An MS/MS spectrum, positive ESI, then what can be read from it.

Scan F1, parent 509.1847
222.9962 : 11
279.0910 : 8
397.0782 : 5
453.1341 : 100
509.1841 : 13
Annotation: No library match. Ranked ion formulas (unconfirmed): C26H29N4O5S+ 0.15. Elutes at 36.9 min.

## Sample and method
Source: Homo sapiens
Mass spectrometer: LTQ Orbitrap Velos
Sample metadata: time: 7 hours; treatment: MERS-CoV delta35 mutant infection; method: lipidomics, positive mode; material: Calu-3 2B4 cells
Project: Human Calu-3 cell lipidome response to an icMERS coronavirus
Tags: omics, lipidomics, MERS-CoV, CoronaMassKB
